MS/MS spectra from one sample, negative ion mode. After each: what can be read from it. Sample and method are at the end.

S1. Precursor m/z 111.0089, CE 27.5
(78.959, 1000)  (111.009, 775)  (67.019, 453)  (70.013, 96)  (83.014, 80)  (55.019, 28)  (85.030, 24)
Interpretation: Likely formula C5H4O3 ([M-H]-, ion C5H3O3-).

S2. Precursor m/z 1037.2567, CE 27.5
(447.093, 1000)(C21H19O11-)  (300.028, 609)(C15H8O7-•)  (301.035, 450)(C15H9O7-)  (271.025, 317)  (255.030, 168)  (151.004, 106)  (448.096, 75)  (243.030, 56)(C13H7O5-)  (178.999, 50)  (589.156, 28)
Interpretation: Tentative composition C49H49O25-. Estimated probability 0.51.

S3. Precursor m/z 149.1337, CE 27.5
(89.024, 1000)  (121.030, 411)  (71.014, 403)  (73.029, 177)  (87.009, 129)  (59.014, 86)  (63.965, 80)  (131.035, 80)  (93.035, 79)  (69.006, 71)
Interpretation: Unknown.

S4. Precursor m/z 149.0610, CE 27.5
(149.061, 1000)(C9H9O2- (precursor))  (89.025, 87)  (147.045, 64)  (121.030, 47)(C7H5O2- loss of C2H4)  (122.038, 46)(C7H6O2-•)  (71.014, 30)(C3H3O2- loss of C6H6)  (108.022, 27)(C6H4O2-•)  (87.009, 19)  (93.035, 19)(C6H5O- loss of C3H4O)  (134.038, 17)(C8H6O2-•)
Interpretation: Composition C9H9O2-; not identified further. Likely class: Phenols. Estimated probability 1.00.

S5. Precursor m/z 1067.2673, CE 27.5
(477.104, 1000)(C22H21O12-)  (314.043, 474)(C16H10O7-•)  (271.025, 266)  (243.030, 260)(C13H7O5-)  (589.157, 242)(C28H29O14-)  (285.041, 145)(C15H9O6-)  (315.050, 105)  (478.108, 79)  (299.020, 77)  (257.046, 76)(C14H9O5-)
Interpretation: Tentative composition C50H51O26-. Likely class: Flavonoids. Estimated probability 0.83.

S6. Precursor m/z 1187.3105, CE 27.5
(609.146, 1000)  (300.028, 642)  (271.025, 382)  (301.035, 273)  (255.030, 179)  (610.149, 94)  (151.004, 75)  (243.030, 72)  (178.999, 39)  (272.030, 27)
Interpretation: Composition C54H59O30-; not identified further.

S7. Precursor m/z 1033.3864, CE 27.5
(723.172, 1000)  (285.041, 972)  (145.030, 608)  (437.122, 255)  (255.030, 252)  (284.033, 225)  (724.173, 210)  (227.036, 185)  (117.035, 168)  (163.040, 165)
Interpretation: Fragments with one fitting formula: 117.035 C8H5O-.

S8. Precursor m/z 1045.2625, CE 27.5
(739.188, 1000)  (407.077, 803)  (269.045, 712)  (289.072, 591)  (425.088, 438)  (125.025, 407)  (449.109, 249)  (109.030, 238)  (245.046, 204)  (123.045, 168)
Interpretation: Fragments with one fitting formula: 125.025 C6H5O3-, 123.045 C7H7O2-, 109.030 C6H5O2-.

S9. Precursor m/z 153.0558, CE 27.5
(123.045, 1000)(C7H7O2- loss of CH2O)  (109.030, 162)(C6H5O2- loss of C2H4O)  (153.056, 155)(C8H9O3- (precursor))  (124.040, 70)  (137.996, 64)  (110.001, 55)  (124.049, 44)  (125.024, 31)  (108.022, 27)  (122.038, 27)
Interpretation: Tentatively Hydroxytyrosol, OCCc1ccc(O)c(O)c1 (C8H10O3, [M-H]-). Likely class: Phenols. Estimated probability 0.67.
Chance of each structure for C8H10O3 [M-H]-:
67% Hydroxytyrosol, OCCc1ccc(O)c(O)c1
6% 5-hydroxy-2-oxabicyclo[3.3.1]non-7-en-6-one, O=C1C=CC2CC1(O)CCO2
4% 4-hydroxy-4-(2-hydroxyethyl)cyclohexa-2,5-dien-1-one, O=C1C=CC(O)(CCO)C=C1
23% something else

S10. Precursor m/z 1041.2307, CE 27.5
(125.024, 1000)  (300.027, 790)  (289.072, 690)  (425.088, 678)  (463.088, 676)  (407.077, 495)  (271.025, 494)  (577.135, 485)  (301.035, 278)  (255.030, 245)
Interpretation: Fragments with one fitting formula: 125.024 C6H5O3-.

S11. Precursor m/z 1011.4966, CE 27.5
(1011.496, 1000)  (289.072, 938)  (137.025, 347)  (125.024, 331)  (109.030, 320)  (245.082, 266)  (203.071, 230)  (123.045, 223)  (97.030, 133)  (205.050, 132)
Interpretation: Fragments with one fitting formula: 137.025 C7H5O3-, 125.024 C6H5O3-, 123.045 C7H7O2-, 109.030 C6H5O2-, 97.030 C5H5O2-. Possible markers: 137.025 (hydroxybenzoate).

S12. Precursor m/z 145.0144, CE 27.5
(102.056, 1000)  (101.024, 491)(C4H5O3- loss of CO2)  (128.036, 463)  (71.014, 331)(C3H3O2- loss of C2H2O3)  (115.004, 317)(C4H3O4- loss of CH2O)  (74.025, 235)  (87.009, 202)(C3H3O3- loss of C2H2O2)  (83.014, 148)(C4H3O2- loss of CH2O3)  (73.030, 144)(C3H5O2- loss of C2O3)  (59.014, 140)(C2H3O2- loss of C3H2O3)
Interpretation: Composition C5H5O5-; not identified further. Estimated probability 1.00.

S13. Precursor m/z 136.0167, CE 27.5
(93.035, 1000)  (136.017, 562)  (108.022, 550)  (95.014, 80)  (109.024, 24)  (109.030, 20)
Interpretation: Losses from the precursor: CO to 108.022. Fragments with one fitting formula: 95.014 C5H3O2-.

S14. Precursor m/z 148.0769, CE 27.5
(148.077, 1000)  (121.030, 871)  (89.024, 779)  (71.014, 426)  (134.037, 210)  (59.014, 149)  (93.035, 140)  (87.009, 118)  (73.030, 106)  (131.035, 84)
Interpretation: Tentative composition C9H10NO-. Some main peaks are unassigned, so the spectrum may be mixed.

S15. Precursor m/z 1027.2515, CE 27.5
(125.024, 1000)(C6H5O3-)  (269.045, 450)(C15H9O5-)  (161.024, 424)(C9H5O3-)  (449.109, 288)  (407.077, 273)  (289.072, 223)(C15H13O6-)  (175.040, 218)(C10H7O3-)  (737.172, 217)  (739.187, 217)  (245.045, 210)(C13H9O5-)
Interpretation: Likely formula C51H48O23 ([M-H]-, ion C51H47O23-). Likely class: Flavonoids. Estimated probability 0.84.

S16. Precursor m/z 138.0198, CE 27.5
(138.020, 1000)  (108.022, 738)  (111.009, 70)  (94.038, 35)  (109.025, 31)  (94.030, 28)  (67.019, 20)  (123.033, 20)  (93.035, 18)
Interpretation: Likely formula C6H5NO3 ([M-H]-, ion C6H4NO3-).

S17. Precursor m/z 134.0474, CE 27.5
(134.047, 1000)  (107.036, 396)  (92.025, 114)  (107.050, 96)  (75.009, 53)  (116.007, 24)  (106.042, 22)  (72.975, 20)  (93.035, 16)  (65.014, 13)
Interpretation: Losses from the precursor: HCN to 107.036. Candidate ion formulas, none certain: C5H4N5- 0.83. Under C5H4N5-: peaks explained: 107.036 C4H3N4-, 92.025 C4H2N3-. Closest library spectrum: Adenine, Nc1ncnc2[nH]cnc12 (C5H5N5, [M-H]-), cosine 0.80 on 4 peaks; too weak to name it.

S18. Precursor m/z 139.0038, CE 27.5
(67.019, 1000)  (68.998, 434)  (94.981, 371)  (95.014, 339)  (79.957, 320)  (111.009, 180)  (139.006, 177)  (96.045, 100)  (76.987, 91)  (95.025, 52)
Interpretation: Losses from the precursor: CO to 111.009, CO2 to 95.014. Fragments with one fitting formula: 111.009 C5H3O3-, 95.014 C5H3O2-, 67.019 C4H3O-.

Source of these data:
Study organism: Laurus nobilis
Acquired on: Q Exactive
Dataset: Reference metabolome of Laurus nobilis, several tissues, redundant spectra removed
